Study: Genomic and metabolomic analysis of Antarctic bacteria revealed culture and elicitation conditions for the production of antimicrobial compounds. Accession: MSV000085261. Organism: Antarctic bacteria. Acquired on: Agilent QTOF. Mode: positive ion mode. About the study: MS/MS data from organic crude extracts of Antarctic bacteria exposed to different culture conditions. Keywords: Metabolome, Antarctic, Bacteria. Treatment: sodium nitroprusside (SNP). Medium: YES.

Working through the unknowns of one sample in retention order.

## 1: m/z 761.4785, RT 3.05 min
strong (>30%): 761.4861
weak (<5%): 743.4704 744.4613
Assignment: [M+Na]+ of C41H70O11; a weak lead is COC1CC(CCC2CCC(C)C(C(C)C(=O)O)O2)OC2(OC(C)(C3CCC(C)(C4OC(C5OC(O)(CO)C(C)CC5C)CC4C)O3)CC2C)C1C or something close to it. This ion alone may not settle the call. Confidence 0.51.
Peaks:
- m/z 743.4704 C41H68NaO10+ loss of H2O
- m/z 761.4861 precursor

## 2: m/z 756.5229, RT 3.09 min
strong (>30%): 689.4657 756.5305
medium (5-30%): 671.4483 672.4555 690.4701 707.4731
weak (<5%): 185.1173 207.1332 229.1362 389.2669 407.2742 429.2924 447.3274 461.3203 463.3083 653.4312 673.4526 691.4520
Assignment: [M+NH4]+ of C41H70O11; a weak lead is COC1CC(CCC2CCC(C)C(C(C)C(=O)O)O2)OC2(OC(C)(C3CCC(C)(C4OC(C5OC(O)(CO)C(C)CC5C)CC4C)O3)CC2C)C1C or something close to it. Confidence 0.51.
Peaks:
- m/z 185.1173 C10H17O3+
- m/z 389.2669 C24H37O4+
- m/z 447.3274 C24H47O7+
- m/z 461.3203 C28H45O5+
- m/z 463.3083 C27H43O6+
- m/z 671.4483 C40H63O8+ loss of CH11NO3
- m/z 689.4657 C40H65O9+ loss of CH9NO2
- m/z 707.4731 C40H67O10+ loss of CH7NO
- m/z 756.5305 precursor
Ranked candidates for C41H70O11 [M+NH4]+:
- COC1CC(CC2CCC(C)C(C(C)C(=O)O)O2)OC2(OC(C)(C3CCC(C)(C4OC(C5OC(CO)(OC)C(C)CC5C)CC4C)O3)CC2C)C1C, p=0.17
- COCC1(O)OC(C2CC(C)C(C3(C)CCC(C4(C)CC(C)C5(OC(CC6CCC(C)C(C(C)C(=O)O)O6)CC(OC)C5C)O4)O3)O2)C(C)CC1C, p=0.06
- COC1CC(CCC2CCC(C)C(C(C)C(=O)O)O2)OC2(OC(C)(C3CCC(C)(C4OC(C5OC(O)(CO)C(C)CC5C)CC4C)O3)CC2C)C1C, p=0.04
- COC(=O)C(C)C1OC(CC2CC(OC)C(C)C3(O2)OC(C)(C2CCC(C)(C4OC(C5OC(O)(CO)C(C)CC5C)CC4C)O2)CC3C)CCC1C (in silico), p=0.04
- none of these, p=0.69

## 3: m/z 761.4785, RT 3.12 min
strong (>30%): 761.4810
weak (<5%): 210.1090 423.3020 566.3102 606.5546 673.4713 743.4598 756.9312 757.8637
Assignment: Composition C41H70NaO11+; not identified further. This ion alone may not settle the call.

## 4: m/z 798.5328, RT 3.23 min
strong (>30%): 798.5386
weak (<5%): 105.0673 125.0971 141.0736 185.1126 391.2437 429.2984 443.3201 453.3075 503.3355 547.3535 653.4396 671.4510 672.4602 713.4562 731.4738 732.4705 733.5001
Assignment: Best ion formula, uncertain: C43H76NO12+. This scan alone may not settle the call. Confidence 0.90.
Peaks:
- m/z 125.0971 C8H13O+
- m/z 429.2984 C27H41O4+
- m/z 503.3355 C30H47O6+
- m/z 671.4510 C40H63O8+ loss of C3H13NO4
- m/z 672.4602 C36H66NO10+ loss of C7H10O2
- m/z 713.4562 C42H65O9+ loss of CH11NO3
- m/z 731.4738 C42H67O10+ loss of CH9NO2
- m/z 732.4705 C41H66NO10+ loss of C2H10O2
- m/z 733.5001 C39H73O12+ loss of C4H3N
- m/z 798.5386 precursor

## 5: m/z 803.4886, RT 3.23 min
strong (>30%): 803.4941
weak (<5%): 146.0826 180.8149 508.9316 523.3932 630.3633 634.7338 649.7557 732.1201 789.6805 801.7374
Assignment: Best ion formula, uncertain: C43H72NaO12+. This ion alone may not settle the call.

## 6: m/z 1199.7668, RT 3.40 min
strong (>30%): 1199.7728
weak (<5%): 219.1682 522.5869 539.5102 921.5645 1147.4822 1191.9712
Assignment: Best ion formula, uncertain: C73H108NaO12+. This scan alone may not settle the call.

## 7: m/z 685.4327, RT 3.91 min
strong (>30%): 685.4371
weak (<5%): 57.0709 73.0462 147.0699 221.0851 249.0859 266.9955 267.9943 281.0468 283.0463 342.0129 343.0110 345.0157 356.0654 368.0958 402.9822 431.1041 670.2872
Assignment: Composition C42H63NaO4P+; not identified further. This ion alone may not settle the call.

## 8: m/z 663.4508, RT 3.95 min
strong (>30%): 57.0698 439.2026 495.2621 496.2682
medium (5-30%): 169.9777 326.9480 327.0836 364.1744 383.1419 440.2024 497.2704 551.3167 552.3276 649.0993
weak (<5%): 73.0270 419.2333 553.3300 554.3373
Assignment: Low-mass fragments fit 57.0698 C4H9+. Formula: undetermined. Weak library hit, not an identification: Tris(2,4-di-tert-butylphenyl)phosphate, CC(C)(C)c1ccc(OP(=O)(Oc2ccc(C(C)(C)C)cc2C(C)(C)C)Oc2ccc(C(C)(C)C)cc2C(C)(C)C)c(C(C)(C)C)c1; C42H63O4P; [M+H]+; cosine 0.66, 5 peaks.

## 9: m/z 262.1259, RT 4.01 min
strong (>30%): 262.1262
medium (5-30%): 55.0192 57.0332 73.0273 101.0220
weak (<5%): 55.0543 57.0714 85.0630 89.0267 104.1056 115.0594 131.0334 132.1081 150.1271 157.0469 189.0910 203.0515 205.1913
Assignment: Best ion formula, uncertain: C11H20NO6+. This scan alone may not settle the call. Confidence 0.82.
Peaks:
- m/z 55.0192 C3H3O+
- m/z 55.0543 C4H7+
- m/z 57.0332 C3H5O+
- m/z 73.0273 C3H5O2+ loss of C8H15NO4
- m/z 85.0630 C5H9O+ loss of C6H11NO5
- m/z 101.0220 C4H5O3+ loss of C7H15NO3
- m/z 104.1056 C5H14NO+ loss of C6H6O5
- m/z 131.0334 C5H7O4+ loss of C6H13NO2
- m/z 150.1271 C10H16N+ loss of CH4O6
- m/z 262.1262 precursor

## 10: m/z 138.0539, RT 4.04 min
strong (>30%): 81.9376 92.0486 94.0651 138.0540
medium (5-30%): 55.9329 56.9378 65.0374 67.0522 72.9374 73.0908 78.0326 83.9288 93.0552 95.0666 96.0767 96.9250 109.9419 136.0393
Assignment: Best ion formula, uncertain: C7H8NO2+.

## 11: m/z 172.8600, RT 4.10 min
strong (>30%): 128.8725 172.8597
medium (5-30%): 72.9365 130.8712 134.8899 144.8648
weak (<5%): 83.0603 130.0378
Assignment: Reads as inorganic or metal-containing ion. Confidence 0.80.

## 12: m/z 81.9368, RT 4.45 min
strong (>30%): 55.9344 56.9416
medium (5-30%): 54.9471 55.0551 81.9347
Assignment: Reads as inorganic or metal-containing ion. Confidence 0.80.
